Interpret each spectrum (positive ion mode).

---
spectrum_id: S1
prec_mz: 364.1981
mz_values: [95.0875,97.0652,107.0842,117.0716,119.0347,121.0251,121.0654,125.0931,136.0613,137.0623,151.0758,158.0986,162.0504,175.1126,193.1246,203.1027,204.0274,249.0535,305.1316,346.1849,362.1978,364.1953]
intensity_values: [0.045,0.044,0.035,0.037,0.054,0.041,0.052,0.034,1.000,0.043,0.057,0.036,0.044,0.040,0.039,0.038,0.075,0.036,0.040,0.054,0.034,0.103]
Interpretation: Fragments with one fitting formula: 136.0613 C5H6N5+, 119.0347 C5H3N4+. Formula candidates: C17H26N5O4+ (score 0.20, explains 43%). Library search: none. Observed at 171 s.

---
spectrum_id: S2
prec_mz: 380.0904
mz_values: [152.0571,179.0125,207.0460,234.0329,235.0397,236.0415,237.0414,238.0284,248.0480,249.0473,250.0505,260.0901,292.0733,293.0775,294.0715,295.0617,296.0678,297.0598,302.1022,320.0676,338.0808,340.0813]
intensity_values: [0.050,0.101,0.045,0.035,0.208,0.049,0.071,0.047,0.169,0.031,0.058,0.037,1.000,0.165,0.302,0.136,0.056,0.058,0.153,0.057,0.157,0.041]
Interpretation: Mass differences fit C5H8O4 to 248.0480. Formula candidates: C16H18N3O6S+ (score 0.70, explains 93%). If right, neutral C16H17N3O6S, [M+H]+. Under C16H18N3O6S+: peaks explained: 320.0676 C14H14N3O4S+, 302.1022 C16H16NO5+, 295.0617 C14H15O5S+, 294.0715 C12H12N3O6+, 292.0733 C13H14N3O3S+, 248.0480 C11H10N3O2S+, 237.0414 C8H13O6S+, 207.0460 C11H11O2S+. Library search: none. Observed at 173 s.

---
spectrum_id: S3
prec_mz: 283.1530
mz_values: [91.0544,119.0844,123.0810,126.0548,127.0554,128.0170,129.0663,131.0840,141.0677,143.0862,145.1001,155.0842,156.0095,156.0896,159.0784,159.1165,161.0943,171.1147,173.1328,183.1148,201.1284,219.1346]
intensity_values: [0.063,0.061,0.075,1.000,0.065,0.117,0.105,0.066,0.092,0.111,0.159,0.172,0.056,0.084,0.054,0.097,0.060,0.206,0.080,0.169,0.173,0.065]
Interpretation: Tentative composition C15H23O5+. Much of the strong signal is not assigned to this ion. Observed at 173 s.

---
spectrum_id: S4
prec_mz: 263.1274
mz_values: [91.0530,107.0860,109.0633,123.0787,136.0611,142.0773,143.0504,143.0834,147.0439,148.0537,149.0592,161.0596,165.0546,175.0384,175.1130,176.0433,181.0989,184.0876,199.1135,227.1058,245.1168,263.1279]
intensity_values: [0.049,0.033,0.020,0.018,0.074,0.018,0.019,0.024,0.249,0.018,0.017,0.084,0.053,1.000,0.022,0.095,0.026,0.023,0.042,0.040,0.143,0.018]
annotation: ["C7H7+",null,null,null,null,null,null,null,"C9H7O2+",null,null,"C10H9O2+","C9H9O3+ (loss of C6H10O)","C10H7O3+ (loss of C5H12O)",null,null,null,null,null,"C15H15O2+ (loss of 2 H2O)","C15H17O3+ (loss of H2O)","C15H19O4+ precursor"]
Interpretation: Ion C15H19O4+, likely [M+H]+ of C15H18O4; structure open. Estimated probability 0.80. Observed at 174 s.

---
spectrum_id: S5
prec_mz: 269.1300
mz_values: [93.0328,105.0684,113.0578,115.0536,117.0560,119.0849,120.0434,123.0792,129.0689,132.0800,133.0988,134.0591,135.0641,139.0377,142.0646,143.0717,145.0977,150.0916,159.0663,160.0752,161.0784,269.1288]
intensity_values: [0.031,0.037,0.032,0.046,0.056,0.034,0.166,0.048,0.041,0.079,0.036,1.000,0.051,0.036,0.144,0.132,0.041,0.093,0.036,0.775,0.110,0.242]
annotation: [null,null,null,"C9H7+",null,null,"C7H6NO+","C8H11O+","C10H9+","C9H10N+",null,"C8H8NO+",null,null,"C10H8N+","C10H9N+•",null,"C9H12NO+",null,"C10H10NO+",null,"C16H17N2O2+ precursor"]
Interpretation: Tentative composition C16H17N2O2+. Estimated probability 0.59. Observed at 179 s.

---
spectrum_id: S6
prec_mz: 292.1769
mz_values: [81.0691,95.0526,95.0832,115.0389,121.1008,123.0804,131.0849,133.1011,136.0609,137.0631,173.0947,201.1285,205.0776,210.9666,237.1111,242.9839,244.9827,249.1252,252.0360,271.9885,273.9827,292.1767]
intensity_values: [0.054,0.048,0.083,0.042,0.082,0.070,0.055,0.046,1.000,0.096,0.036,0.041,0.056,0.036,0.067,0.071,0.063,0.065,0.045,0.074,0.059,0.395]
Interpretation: Fragments with one fitting formula: 131.0849 C10H11+, 121.1008 C9H13+, 81.0691 C6H9+. No confident formula. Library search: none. Observed at 179 s.

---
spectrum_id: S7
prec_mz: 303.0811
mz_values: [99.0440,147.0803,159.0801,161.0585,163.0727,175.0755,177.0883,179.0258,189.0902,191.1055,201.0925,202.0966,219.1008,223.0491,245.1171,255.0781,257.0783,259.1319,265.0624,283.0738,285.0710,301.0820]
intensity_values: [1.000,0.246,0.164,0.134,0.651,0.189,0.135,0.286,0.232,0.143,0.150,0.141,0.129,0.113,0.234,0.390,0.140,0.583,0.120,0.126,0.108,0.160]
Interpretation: Mass differences fit HF to 283.0738. Fragments with one fitting formula: 99.0440 C5H7O2+. No confident formula. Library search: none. Observed at 180 s.

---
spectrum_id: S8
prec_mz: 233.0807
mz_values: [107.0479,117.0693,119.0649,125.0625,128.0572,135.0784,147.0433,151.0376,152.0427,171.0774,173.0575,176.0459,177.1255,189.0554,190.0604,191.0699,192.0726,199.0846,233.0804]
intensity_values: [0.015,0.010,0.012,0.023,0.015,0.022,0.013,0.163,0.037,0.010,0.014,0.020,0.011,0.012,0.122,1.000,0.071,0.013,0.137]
annotation: [null,null,null,null,null,null,null,"C8H7O3+ (loss of C5H6O)",null,null,null,null,null,null,null,"C11H11O3+ (loss of C2H2O)",null,null,"C13H13O4+ precursor"]
Interpretation: Ion C13H13O4+, likely [M+H]+ of C13H12O4; structure open. A better scan would help confirm this. Estimated probability 0.74. Observed at 184 s.

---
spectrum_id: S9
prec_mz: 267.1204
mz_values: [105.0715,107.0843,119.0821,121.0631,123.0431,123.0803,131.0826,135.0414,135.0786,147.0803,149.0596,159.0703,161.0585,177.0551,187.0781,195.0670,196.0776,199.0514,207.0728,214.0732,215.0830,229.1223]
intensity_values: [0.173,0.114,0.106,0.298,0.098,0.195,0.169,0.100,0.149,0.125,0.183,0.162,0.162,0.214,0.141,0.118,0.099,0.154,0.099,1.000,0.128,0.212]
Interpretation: Tentative composition C12H20NaO5+. This spectrum alone may not be enough to confirm it. Much of the strong signal is not assigned to this ion. Observed at 186 s.

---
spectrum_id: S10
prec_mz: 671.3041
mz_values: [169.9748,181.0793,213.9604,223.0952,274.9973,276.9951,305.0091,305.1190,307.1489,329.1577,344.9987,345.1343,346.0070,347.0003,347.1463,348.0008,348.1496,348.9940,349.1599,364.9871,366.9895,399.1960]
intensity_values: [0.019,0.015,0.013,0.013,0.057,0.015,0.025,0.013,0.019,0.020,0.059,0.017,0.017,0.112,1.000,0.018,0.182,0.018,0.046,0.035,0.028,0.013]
annotation: [null,null,null,null,null,null,null,null,null,null,null,null,null,null,null,null,null,null,"C17H26NaO6+",null,null,null]
Interpretation: Tentative composition C34H48NaO12+. Likely class: Phenols. Estimated probability 0.89. Observed at 188 s.

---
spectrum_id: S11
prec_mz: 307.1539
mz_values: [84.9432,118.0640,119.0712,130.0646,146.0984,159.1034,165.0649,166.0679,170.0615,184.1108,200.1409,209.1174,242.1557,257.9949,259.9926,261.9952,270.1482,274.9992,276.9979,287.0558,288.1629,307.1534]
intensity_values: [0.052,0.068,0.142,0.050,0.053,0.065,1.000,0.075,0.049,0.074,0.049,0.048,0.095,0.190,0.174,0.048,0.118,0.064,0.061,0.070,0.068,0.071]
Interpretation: Composition C17H23O5+; not identified further. Another ion of the same compound would help confirm this. Much of the strong signal is not assigned to this ion. Observed at 188 s.

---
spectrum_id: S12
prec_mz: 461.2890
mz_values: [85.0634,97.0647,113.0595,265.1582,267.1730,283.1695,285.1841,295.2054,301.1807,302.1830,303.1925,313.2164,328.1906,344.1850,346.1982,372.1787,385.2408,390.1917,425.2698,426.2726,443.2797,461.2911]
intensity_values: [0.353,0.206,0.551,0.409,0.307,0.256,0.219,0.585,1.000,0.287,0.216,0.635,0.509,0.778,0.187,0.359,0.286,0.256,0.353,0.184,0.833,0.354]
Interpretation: Tentative composition C27H41O6+. A better scan would help confirm this. Observed at 190 s.

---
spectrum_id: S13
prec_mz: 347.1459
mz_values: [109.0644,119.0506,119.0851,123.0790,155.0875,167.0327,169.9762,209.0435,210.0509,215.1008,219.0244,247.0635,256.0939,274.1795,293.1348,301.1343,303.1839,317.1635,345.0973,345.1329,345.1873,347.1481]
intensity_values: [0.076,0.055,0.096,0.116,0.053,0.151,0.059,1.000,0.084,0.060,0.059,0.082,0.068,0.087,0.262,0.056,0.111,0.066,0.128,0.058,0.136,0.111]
annotation: ["C7H9O+",null,"C9H11+","C8H11O+",null,"C8H7O4+",null,"C10H9O5+",null,null,null,null,null,null,"C14H22NaO5+ (loss of C3H2O)",null,null,null,null,null,null,"C17H24NaO6+ precursor"]
Interpretation: Tentative composition C17H24NaO6+. Estimated probability 0.73. Observed at 190 s.

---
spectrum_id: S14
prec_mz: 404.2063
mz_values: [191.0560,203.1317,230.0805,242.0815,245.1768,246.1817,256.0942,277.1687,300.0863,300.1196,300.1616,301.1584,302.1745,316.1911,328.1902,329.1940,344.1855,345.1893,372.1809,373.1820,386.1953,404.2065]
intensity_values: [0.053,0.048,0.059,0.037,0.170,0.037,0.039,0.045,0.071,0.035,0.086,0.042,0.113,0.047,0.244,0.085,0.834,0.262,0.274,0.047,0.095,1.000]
annotation: [null,null,"C13H12NO3+",null,"C16H23NO+•",null,null,null,null,null,null,null,"C18H24NO3+",null,"C20H26NO3+ (loss of C2H4O3)",null,"C20H26NO4+ (loss of C2H4O2)",null,null,null,"C22H28NO5+ (loss of H2O)","C22H30NO6+ precursor"]
Interpretation: Tentative composition C22H30NO6+. Estimated probability 0.53. Observed at 193 s.

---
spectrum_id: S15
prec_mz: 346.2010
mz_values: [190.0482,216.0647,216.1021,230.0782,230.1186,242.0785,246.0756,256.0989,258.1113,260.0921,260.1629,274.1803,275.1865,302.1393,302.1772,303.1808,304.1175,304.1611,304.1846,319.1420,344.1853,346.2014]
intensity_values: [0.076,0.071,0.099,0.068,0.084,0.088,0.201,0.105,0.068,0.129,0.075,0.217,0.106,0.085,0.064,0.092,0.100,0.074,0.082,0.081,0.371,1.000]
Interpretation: Tentative composition C20H28NO4+. Observed at 193 s.

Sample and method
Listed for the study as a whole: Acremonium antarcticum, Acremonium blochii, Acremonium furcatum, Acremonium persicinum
MS platform: impact HD
Preparation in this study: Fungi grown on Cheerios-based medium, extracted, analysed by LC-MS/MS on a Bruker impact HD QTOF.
Method: LC-MS/MS, Bruker impact HD
Medium: Cheerios-based medium
Title: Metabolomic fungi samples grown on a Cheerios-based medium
